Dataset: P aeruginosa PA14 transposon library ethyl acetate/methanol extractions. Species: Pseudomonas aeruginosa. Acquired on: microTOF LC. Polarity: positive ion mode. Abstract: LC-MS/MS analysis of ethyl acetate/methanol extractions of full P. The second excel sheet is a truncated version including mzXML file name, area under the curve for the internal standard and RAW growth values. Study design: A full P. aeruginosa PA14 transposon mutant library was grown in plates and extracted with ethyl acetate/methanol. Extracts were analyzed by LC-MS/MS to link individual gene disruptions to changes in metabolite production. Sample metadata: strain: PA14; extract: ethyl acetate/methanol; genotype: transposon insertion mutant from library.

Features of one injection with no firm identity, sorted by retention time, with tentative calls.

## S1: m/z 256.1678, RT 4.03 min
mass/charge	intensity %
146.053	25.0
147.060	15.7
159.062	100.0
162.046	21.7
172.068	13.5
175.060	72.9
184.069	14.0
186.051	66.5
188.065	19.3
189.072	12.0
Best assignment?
Best ion formula, uncertain: C17H22NO+. A better scan would help confirm this. Some main peaks are unassigned, so the spectrum may be mixed.

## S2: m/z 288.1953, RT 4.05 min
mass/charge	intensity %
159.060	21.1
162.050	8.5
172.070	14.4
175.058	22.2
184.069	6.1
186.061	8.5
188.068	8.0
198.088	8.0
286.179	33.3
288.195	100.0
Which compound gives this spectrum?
Best ion formula, uncertain: C18H26NO2+.

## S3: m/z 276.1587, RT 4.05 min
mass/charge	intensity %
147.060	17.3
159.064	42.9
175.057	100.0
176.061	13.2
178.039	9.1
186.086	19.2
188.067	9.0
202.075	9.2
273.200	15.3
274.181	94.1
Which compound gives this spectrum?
Best ion formula, uncertain: C16H22NO3+. Some main peaks are unassigned, so the spectrum may be mixed.

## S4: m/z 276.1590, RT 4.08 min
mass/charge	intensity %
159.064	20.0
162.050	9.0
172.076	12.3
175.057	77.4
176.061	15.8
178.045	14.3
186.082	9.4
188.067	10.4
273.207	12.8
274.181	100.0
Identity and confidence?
Best ion formula, uncertain: C16H22NO3+. A better scan would help confirm this. Some main peaks are unassigned, so the spectrum may be mixed.

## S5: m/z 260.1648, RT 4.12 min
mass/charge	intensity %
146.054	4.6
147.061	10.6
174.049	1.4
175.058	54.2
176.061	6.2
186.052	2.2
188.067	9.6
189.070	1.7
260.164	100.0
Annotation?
Best ion formula, uncertain: C16H22NO2+. A better scan would help confirm this.

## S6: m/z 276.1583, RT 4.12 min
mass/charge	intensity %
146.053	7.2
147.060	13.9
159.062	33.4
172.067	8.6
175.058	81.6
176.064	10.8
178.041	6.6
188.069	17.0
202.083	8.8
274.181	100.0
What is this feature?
Best ion formula, uncertain: C16H22NO3+. Some main peaks are unassigned, so the spectrum may be mixed.

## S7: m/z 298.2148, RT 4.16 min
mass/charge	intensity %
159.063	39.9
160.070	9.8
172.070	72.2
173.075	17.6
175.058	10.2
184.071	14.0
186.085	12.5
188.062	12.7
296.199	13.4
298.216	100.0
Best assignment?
Ion formula C20H28NO+; adduct and structure open. A better scan would help confirm this. Some main peaks are unassigned, so the spectrum may be mixed.

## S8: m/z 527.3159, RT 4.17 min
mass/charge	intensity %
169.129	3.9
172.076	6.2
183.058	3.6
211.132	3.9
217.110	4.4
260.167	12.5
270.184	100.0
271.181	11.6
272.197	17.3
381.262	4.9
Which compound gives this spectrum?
Tentatively Rha-C10-C10, CCCCCCCC(CC(=O)O)OC(=O)CC(CCCCCCC)OC1OC(C)C(O)C(O)C1O or a related isomer (C26H48O9, [M+Na]+).
Structure candidates for C26H48O9 [M+Na]+, most likely first: Rha-C10-C10, CCCCCCCC(CC(=O)O)OC(=O)CC(CCCCCCC)OC1OC(C)C(O)C(O)C1O 56%; other 44%
Peak formulas, by exact mass: m/z 381.262 C20H38NaO5+

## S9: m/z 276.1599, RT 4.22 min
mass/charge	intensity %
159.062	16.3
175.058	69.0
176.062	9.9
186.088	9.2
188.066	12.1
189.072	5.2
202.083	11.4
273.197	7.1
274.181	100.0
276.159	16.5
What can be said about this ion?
Best ion formula, uncertain: C16H22NO3+. A better scan would help confirm this. Some main peaks are unassigned, so the spectrum may be mixed.

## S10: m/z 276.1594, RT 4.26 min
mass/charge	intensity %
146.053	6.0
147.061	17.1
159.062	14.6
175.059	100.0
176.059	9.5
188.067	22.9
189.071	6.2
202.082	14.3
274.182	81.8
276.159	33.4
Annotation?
Best ion formula, uncertain: C16H22NO3+. A better scan would help confirm this. Some main peaks are unassigned, so the spectrum may be mixed.

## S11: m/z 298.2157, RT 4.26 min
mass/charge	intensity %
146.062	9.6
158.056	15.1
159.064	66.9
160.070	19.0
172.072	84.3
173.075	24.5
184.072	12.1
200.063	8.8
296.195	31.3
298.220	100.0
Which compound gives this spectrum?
Ion formula C20H28NO+; adduct and structure open. A better scan would help confirm this. Some main peaks are unassigned, so the spectrum may be mixed.

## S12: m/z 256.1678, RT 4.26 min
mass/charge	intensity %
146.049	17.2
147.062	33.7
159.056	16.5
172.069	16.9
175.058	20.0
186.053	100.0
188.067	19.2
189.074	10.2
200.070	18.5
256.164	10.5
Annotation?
Best ion formula, uncertain: C17H22NO+. A better scan would help confirm this. Some main peaks are unassigned, so the spectrum may be mixed.

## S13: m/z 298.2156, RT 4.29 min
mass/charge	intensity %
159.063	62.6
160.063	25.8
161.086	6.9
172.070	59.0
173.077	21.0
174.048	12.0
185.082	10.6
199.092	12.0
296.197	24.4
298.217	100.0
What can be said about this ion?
Ion formula C20H28NO+; adduct and structure open. Some main peaks are unassigned, so the spectrum may be mixed.

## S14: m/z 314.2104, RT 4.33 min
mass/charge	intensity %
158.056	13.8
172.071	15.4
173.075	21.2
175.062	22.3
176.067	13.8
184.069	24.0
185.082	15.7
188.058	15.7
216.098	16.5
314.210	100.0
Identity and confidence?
Best ion formula, uncertain: C20H28NO2+. A better scan would help confirm this. Some main peaks are unassigned, so the spectrum may be mixed.

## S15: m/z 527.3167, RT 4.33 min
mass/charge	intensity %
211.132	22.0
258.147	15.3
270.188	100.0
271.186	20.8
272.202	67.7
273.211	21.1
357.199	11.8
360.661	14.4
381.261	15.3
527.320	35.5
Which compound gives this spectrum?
Best ion formula, uncertain: C26H48NaO9+. A better scan would help confirm this. Some main peaks are unassigned, so the spectrum may be mixed.

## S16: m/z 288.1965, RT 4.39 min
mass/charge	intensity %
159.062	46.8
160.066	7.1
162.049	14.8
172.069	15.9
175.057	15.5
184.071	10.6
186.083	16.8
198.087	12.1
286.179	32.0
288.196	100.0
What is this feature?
Best ion formula, uncertain: C18H26NO2+. A better scan would help confirm this. Some main peaks are unassigned, so the spectrum may be mixed.

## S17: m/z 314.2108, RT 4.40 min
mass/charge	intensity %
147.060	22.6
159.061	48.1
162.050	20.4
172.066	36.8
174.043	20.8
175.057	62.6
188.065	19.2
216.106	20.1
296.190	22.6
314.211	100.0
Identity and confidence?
Best ion formula, uncertain: C20H28NO2+. A better scan would help confirm this. Some main peaks are unassigned, so the spectrum may be mixed.

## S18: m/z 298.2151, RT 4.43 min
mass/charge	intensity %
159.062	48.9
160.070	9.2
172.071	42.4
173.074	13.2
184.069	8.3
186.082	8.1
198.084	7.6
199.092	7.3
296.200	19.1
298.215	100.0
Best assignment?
Best ion formula, uncertain: C20H28NO+. A better scan would help confirm this.

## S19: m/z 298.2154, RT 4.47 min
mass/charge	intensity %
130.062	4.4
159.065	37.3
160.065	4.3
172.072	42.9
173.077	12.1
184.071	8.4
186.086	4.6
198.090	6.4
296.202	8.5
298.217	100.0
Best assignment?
Best ion formula, uncertain: C20H28NO+. A better scan would help confirm this.

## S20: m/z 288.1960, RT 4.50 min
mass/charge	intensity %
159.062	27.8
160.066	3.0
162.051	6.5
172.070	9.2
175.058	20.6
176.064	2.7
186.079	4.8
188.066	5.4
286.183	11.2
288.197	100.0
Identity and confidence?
Best ion formula, uncertain: C18H26NO2+. A better scan would help confirm this.

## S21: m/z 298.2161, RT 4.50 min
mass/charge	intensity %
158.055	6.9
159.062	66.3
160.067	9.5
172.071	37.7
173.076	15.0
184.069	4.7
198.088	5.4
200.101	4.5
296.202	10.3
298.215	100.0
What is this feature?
Best ion formula, uncertain: C20H28NO+. A better scan would help confirm this. Some main peaks are unassigned, so the spectrum may be mixed.

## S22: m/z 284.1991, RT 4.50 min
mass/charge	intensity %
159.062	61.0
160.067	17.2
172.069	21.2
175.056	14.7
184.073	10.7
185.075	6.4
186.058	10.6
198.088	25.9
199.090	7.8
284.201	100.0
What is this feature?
Best ion formula, uncertain: C19H26NO+. A better scan would help confirm this. Some main peaks are unassigned, so the spectrum may be mixed.

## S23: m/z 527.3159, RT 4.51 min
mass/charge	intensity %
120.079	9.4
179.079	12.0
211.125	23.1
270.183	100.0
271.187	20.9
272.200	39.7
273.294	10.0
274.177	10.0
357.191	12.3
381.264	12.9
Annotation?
Tentatively Rha-C10-C10, CCCCCCCC(CC(=O)O)OC(=O)CC(CCCCCCC)OC1OC(C)C(O)C(O)C1O or a related isomer (C26H48O9, [M+Na]+).
Structure candidates for C26H48O9 [M+Na]+, most likely first: Rha-C10-C10, CCCCCCCC(CC(=O)O)OC(=O)CC(CCCCCCC)OC1OC(C)C(O)C(O)C1O 55%; other 45%

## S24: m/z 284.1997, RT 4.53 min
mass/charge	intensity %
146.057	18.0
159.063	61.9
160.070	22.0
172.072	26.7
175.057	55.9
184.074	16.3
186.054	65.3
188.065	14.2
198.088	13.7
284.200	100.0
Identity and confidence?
Probably not a sample metabolite as such: calcium adduct ion, CaC13H30N3O+.

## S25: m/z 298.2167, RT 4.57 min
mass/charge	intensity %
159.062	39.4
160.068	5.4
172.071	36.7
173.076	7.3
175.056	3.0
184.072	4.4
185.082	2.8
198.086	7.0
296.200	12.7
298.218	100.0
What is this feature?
Best ion formula, uncertain: C20H28NO+. A better scan would help confirm this.

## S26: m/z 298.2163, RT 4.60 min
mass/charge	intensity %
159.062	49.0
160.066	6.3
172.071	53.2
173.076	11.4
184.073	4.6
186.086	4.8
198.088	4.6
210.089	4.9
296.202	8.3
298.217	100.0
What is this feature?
Best ion formula, uncertain: C20H28NO+. A better scan would help confirm this. Some main peaks are unassigned, so the spectrum may be mixed.

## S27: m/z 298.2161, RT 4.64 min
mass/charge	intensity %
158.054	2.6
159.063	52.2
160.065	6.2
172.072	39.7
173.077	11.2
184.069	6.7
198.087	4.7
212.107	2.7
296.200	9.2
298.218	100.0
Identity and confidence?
Best ion formula, uncertain: C20H28NO+. A better scan would help confirm this. Some main peaks are unassigned, so the spectrum may be mixed.

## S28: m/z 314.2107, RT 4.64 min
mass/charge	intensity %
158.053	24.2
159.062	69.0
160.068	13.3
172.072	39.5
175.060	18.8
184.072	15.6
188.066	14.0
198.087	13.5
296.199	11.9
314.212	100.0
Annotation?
Best ion formula, uncertain: C20H28NO2+. A better scan would help confirm this. Some main peaks are unassigned, so the spectrum may be mixed.

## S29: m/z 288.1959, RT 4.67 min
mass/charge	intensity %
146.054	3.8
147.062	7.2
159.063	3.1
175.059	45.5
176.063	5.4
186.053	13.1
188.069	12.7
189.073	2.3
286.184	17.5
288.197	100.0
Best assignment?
Best ion formula, uncertain: C18H26NO2+. A better scan would help confirm this.

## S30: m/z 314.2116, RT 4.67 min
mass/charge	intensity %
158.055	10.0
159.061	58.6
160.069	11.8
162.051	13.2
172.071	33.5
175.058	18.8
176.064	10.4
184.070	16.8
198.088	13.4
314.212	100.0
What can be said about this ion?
Ion C20H28NO2+, likely [M+H]+ of C20H27NO2; structure open. Some main peaks are unassigned, so the spectrum may be mixed.

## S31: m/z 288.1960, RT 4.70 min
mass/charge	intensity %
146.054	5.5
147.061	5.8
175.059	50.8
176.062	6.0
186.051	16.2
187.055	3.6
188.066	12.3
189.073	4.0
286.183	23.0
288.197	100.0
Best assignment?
Best ion formula, uncertain: C18H26NO2+. A better scan would help confirm this. Some main peaks are unassigned, so the spectrum may be mixed.

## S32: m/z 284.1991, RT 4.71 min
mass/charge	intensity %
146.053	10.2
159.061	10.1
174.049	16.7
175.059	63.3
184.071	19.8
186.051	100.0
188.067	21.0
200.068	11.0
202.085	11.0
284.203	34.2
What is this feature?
Best ion formula, uncertain: C19H26NO+. A better scan would help confirm this. Some main peaks are unassigned, so the spectrum may be mixed.

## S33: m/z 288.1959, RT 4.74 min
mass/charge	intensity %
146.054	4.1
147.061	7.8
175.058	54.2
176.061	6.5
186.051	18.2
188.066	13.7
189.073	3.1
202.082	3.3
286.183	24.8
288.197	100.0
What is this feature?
Best ion formula, uncertain: C18H26NO2+. A better scan would help confirm this. Some main peaks are unassigned, so the spectrum may be mixed.

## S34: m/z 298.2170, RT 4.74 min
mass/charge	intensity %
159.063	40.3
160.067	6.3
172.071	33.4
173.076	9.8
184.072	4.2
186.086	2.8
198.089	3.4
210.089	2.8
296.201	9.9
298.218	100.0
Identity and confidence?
Ion formula C20H28NO+; adduct and structure open. A better scan would help confirm this.
